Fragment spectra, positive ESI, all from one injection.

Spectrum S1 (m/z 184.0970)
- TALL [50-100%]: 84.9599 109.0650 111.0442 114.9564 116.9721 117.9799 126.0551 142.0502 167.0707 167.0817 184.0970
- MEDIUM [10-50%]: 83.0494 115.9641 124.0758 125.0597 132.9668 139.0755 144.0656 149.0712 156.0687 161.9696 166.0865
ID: Tentative composition C9H14NO3+. It comes off at 32 s.
Peaks:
83.0494 C5H7O+
109.0650 C7H9O+ (C2H5NO2 lost)
111.0442 C6H7O2+ (C3H7NO lost)
124.0758 C7H10NO+ (C2H4O2 lost)
125.0597 C7H9O2+ (C2H5NO lost)
126.0551 C6H8NO2+ (C3H6O lost)
139.0755 C8H11O2+ (CH3NO lost)
142.0502 C6H8NO3+ (C3H6 lost)
144.0656 C6H10NO3+ (C3H4 lost)
166.0865 C9H12NO2+ (H2O lost)
167.0707 C9H11O3+ (NH3 lost)
184.0970 precursor

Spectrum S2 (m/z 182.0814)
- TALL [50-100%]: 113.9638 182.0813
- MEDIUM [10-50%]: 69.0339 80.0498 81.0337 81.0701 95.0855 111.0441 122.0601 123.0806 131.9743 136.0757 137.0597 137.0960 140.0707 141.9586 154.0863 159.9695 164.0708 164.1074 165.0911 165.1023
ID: The ion is C9H12NO3+. It comes off at 44 s.
Peaks:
69.0339 C4H5O+
80.0498 C5H6N+
81.0337 C5H5O+
81.0701 C6H9+
95.0855 C7H11+ (C2HNO3 lost)
111.0441 C6H7O2+ (C3H5NO lost)
122.0601 C7H8NO+ (C2H4O2 lost)
123.0806 C8H11O+ (CHNO2 lost)
136.0757 C8H10NO+ (CH2O2 lost)
137.0597 C8H9O2+ (CH3NO lost)
140.0707 C7H10NO2+ (C2H2O lost)
154.0863 C8H12NO2+ (CO lost)
164.0708 C9H10NO2+ (H2O lost)
182.0813 precursor

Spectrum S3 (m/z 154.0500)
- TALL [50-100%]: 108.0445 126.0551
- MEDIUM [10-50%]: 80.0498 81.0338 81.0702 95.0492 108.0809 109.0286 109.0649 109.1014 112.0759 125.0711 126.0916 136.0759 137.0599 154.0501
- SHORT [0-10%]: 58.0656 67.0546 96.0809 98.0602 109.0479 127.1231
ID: C7H8NO3+; most likely C7H7NO3 as [M+H]+. No structure assigned. It comes off at 47 s.
Peaks:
67.0546 C5H7+ (C2HNO3 lost)
80.0498 C5H6N+ (C2H2O3 lost)
81.0338 C5H5O+ (C2H3NO2 lost)
95.0492 C6H7O+ (CHNO2 lost)
98.0602 C5H8NO+ (C2O2 lost)
108.0445 C6H6NO+ (CH2O2 lost)
109.0286 C6H5O2+ (CH3NO lost)
126.0551 C6H8NO2+ (CO lost)
154.0501 precursor

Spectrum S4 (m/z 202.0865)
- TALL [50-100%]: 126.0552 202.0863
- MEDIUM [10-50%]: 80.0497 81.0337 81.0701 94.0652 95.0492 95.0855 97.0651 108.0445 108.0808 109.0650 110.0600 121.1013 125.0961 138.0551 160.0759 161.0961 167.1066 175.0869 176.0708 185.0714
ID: Tentative composition C12H12NO2+. It comes off at 47 s.
Peaks:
80.0497 C5H6N+
81.0337 C5H5O+
81.0701 C6H9+
94.0652 C6H8N+
95.0492 C6H7O+
97.0651 C6H9O+
108.0445 C6H6NO+ (C6H6O lost)
109.0650 C7H9O+ (C5H3NO lost)
110.0600 C6H8NO+ (C6H4O lost)
126.0552 C6H8NO2+ (C6H4 lost)
138.0551 C7H8NO2+ (C5H4 lost)
160.0759 C10H10NO+ (C2H2O lost)
176.0708 C10H10NO2+ (C2H2 lost)
202.0863 precursor

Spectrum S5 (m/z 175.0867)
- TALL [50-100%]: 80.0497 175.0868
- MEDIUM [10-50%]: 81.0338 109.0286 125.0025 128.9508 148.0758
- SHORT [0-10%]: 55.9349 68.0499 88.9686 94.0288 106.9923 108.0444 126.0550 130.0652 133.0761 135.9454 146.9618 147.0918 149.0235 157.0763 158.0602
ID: Tentative composition C10H11N2O+. A better scan would help confirm this. It comes off at 35 s.
Peaks:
68.0499 C4H6N+
80.0497 C5H6N+ (C5H5NO lost)
81.0338 C5H5O+ (C5H6N2 lost)
94.0288 C5H4NO+ (C5H7N lost)
108.0444 C6H6NO+ (C4H5N lost)
130.0652 C9H8N+ (CH3NO lost)
147.0918 C9H11N2+ (CO lost)
148.0758 C9H10NO+ (HCN lost)
157.0763 C10H9N2+ (H2O lost)
158.0602 C10H8NO+ (NH3 lost)
175.0868 precursor

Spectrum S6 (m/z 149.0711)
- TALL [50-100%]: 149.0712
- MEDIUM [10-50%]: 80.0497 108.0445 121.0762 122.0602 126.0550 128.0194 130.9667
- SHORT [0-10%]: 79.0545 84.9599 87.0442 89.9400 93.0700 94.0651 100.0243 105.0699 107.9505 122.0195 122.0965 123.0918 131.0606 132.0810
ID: The ion is C8H9N2O+. It comes off at 32 s.

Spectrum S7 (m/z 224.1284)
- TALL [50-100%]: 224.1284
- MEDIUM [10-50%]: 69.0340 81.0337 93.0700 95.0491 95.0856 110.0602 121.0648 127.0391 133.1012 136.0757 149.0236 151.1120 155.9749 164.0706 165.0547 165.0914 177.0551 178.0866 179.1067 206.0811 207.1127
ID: Tentative composition C12H18NO3+. It comes off at 32 s.
Peaks:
69.0340 C4H5O+
81.0337 C5H5O+
93.0700 C7H9+
95.0491 C6H7O+
95.0856 C7H11+
121.0648 C8H9O+
127.0391 C6H7O3+ (C6H11N lost)
133.1012 C10H13+ (C2H5NO3 lost)
151.1120 C10H15O+ (C2H3NO2 lost)
164.0706 C9H10NO2+ (C3H8O lost)
165.0547 C9H9O3+ (C3H9N lost)
165.0914 C10H13O2+ (C2H5NO lost)
178.0866 C10H12NO2+ (C2H6O lost)
179.1067 C11H15O2+ (CH3NO lost)
224.1284 precursor

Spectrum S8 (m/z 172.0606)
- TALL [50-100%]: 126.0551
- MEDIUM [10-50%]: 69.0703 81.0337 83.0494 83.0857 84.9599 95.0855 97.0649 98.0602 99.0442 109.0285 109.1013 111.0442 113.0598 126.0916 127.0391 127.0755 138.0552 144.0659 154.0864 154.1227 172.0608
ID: C7H10NO4+; most likely C7H9NO4 as [M+H]+. No structure assigned. It comes off at 46 s.
Peaks:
69.0703 C5H9+
81.0337 C5H5O+ (C2H5NO3 lost)
83.0494 C5H7O+ (C2H3NO3 lost)
97.0649 C6H9O+ (CHNO3 lost)
98.0602 C5H8NO+ (C2H2O3 lost)
99.0442 C5H7O2+ (C2H3NO2 lost)
109.0285 C6H5O2+ (CH5NO2 lost)
111.0442 C6H7O2+ (CH3NO2 lost)
113.0598 C6H9O2+ (CHNO2 lost)
126.0551 C6H8NO2+ (CH2O2 lost)
127.0391 C6H7O3+ (CH3NO lost)
144.0659 C6H10NO3+ (CO lost)
172.0608 precursor

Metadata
MS platform: Q Exactive
Run type: blank
Method: no injection blank
MassIVE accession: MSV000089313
